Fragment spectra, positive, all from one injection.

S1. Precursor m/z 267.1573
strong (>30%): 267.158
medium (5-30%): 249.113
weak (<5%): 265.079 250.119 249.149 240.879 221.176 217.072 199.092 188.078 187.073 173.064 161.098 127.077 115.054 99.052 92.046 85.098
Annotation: Ion formula probably C13H24NaO4+. This scan alone may not settle the call. Elutes at 164 s.

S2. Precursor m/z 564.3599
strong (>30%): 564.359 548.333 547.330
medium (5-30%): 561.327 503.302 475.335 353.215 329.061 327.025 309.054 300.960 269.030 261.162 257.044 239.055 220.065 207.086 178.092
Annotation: Composition C24H54NO13+; not identified further. This scan alone may not settle the call. Elutes at 164 s.

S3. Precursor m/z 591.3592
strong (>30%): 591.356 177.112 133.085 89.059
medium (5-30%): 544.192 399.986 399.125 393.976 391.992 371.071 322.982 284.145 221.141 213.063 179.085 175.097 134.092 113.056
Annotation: [M+H]+ of C26H54O14, probably HO-PEG13-OH, OCCOCCOCCOCCOCCOCCOCCOCCOCCOCCOCCOCCOCCO. Class: Organooxygen compounds. Confidence 0.83. Elutes at 168 s.
Structure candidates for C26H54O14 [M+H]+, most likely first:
  HO-PEG13-OH, OCCOCCOCCOCCOCCOCCOCCOCCOCCOCCOCCOCCOCCO: 83%
  something else: 17%
Fragment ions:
  89.059 C4H9O2+ (*CCOCCO)
  133.085 C6H13O3+ (*CCOCCOCCO)
  177.112 C8H17O4+ (*CCOCCOCCOCCO)
  179.085 C14H11+
  591.356 C26H55O14+ precursor

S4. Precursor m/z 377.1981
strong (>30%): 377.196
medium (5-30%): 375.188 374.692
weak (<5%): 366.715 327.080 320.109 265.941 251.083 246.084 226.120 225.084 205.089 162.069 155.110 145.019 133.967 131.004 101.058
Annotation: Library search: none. Formula: undetermined. Elutes at 171 s.

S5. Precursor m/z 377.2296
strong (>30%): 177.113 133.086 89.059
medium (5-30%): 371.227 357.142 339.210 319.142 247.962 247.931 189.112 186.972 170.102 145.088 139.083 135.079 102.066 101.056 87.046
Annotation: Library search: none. Formula: undetermined. Low-mass fragments fit 133.086 C6H13O3+. Often a marker: 133.086 (polyethylene glycol unit); isomers are possible. Elutes at 173 s.

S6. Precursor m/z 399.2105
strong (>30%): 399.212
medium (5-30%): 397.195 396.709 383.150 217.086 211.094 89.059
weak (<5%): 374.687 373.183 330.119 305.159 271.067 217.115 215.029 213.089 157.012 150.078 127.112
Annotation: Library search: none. Formula: undetermined. Low-mass fragments fit 127.112 C8H15O+, 89.059 C4H9O2+. Often a marker: 89.059 (polyethylene glycol unit); isomers are possible. Elutes at 175 s.

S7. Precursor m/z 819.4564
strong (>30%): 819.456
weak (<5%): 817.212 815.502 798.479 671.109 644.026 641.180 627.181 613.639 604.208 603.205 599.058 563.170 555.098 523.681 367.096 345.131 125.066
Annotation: Ion formula probably C35H72NaO19+. This ion alone may not settle the call. Elutes at 177 s.

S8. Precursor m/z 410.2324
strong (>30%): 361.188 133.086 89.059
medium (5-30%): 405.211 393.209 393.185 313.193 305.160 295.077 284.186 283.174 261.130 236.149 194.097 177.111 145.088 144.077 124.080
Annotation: Ion formula probably C25H32NO4+. Elutes at 178 s.

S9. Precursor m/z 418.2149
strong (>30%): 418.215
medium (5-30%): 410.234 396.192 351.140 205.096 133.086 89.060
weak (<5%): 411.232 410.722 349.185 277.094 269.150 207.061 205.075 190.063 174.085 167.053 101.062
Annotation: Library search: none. Formula: undetermined. Low-mass fragments fit 133.086 C6H13O3+, 89.060 C4H9O2+. Often a marker: 133.086 (polyethylene glycol unit), 89.060 (polyethylene glycol unit); isomers are possible. Elutes at 178 s.

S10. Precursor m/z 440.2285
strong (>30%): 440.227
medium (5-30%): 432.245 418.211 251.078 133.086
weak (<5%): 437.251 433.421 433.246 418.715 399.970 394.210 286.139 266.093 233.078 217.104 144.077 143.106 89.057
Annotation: Ion formula probably C22H34NO8+. This scan alone may not settle the call. Elutes at 180 s.

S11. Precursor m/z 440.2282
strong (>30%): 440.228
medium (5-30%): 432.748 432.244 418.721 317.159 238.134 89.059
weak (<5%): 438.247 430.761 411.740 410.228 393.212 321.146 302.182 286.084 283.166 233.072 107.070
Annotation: Ion formula probably C22H34NO8+. This scan alone may not settle the call. Elutes at 181 s.

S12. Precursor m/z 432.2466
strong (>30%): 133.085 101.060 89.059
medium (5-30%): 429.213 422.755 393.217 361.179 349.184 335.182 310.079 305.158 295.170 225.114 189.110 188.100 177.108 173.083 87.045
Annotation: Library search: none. Formula: undetermined. Low-mass fragments fit 101.060 C5H9O2+, 89.059 C4H9O2+. Often a marker: 89.059 (polyethylene glycol unit); isomers are possible. Elutes at 182 s.

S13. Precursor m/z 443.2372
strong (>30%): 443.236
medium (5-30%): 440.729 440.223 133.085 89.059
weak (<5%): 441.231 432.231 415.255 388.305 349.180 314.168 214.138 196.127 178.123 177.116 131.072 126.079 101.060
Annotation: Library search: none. Formula: undetermined. Low-mass fragments fit 101.060 C5H9O2+, 89.059 C4H9O2+. Often a marker: 89.059 (polyethylene glycol unit); isomers are possible. Elutes at 182 s.

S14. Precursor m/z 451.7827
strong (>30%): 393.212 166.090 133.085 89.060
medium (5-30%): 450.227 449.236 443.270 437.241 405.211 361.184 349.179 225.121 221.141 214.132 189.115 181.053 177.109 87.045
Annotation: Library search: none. Formula: undetermined. Low-mass fragments fit 89.060 C4H9O2+. Often a marker: 89.060 (polyethylene glycol unit); isomers are possible. Elutes at 183 s.

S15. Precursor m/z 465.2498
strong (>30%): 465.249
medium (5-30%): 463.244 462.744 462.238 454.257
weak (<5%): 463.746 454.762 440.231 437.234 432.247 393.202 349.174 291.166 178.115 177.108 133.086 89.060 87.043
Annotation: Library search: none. Formula: undetermined. Low-mass fragments fit 133.086 C6H13O3+, 89.060 C4H9O2+. Often a marker: 133.086 (polyethylene glycol unit); isomers are possible. Elutes at 184 s.

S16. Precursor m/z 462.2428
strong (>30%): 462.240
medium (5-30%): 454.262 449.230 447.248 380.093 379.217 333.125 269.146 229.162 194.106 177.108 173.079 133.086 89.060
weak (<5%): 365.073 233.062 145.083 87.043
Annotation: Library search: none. Formula: undetermined. Low-mass fragments fit 133.086 C6H13O3+, 89.060 C4H9O2+, 87.043 C4H7O2+. Often a marker: 133.086 (polyethylene glycol unit), 89.060 (polyethylene glycol unit); isomers are possible. Elutes at 185 s.

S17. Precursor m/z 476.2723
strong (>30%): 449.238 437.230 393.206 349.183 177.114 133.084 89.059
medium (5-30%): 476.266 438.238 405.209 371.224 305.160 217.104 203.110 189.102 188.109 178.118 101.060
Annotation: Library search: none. Formula: undetermined. Low-mass fragments fit 101.060 C5H9O2+, 89.059 C4H9O2+. Often a marker: 89.059 (polyethylene glycol unit); isomers are possible. Elutes at 186 s.

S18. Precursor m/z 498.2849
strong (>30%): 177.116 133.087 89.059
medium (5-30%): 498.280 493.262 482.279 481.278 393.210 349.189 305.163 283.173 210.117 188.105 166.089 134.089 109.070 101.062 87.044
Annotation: Ion formula probably C29H40NO6+. This scan alone may not settle the call. Elutes at 188 s.

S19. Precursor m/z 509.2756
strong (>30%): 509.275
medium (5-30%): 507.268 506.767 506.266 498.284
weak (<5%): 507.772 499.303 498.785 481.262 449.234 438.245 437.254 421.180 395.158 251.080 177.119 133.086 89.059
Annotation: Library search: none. Formula: undetermined. Low-mass fragments fit 133.086 C6H13O3+, 89.059 C4H9O2+. Often a marker: 133.086 (polyethylene glycol unit); isomers are possible. Elutes at 190 s.

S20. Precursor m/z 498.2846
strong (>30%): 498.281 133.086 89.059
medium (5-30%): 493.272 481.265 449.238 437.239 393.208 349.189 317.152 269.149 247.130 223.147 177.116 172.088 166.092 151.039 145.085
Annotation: Ion formula probably C29H40NO6+. This scan alone may not settle the call. Confidence 0.72. Elutes at 190 s.
Fragment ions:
  145.085 C7H13O3+
  151.039 C8H7O3+
  172.088 C12H12O+•
  223.147 C17H19+
  349.189 C19H27NO5+•
  393.208 C28H27NO+•
  498.281 C29H40NO6+ precursor

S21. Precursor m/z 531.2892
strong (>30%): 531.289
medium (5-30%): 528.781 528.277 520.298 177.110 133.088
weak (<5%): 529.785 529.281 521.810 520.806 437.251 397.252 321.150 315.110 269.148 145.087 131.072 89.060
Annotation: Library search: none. Formula: undetermined. Low-mass fragments fit 89.060 C4H9O2+. Often a marker: 89.060 (polyethylene glycol unit); isomers are possible. Elutes at 192 s.

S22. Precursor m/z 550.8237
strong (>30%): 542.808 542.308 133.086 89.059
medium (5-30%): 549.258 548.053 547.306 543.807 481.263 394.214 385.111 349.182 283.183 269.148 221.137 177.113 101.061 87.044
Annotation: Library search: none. Formula: undetermined. Low-mass fragments fit 133.086 C6H13O3+, 89.059 C4H9O2+, 87.044 C4H7O2+. Often a marker: 133.086 (polyethylene glycol unit), 89.059 (polyethylene glycol unit); isomers are possible. Elutes at 194 s.

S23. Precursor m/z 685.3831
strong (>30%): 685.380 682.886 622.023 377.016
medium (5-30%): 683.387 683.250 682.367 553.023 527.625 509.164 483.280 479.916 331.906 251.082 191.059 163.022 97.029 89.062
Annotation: Ion formula probably C30H62NaO13S+. This ion alone may not settle the call. Elutes at 207 s.

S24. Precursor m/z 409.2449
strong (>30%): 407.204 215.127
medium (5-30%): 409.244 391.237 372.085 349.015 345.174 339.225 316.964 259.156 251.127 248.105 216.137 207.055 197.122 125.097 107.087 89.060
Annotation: Ion formula probably C19H37O9+. This scan alone may not settle the call. Elutes at 210 s.

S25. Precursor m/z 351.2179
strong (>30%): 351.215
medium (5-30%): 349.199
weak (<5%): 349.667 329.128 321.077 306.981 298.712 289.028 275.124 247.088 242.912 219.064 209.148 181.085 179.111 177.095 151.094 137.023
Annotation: Ion formula probably C20H31O5+. This scan alone may not settle the call. Elutes at 214 s.
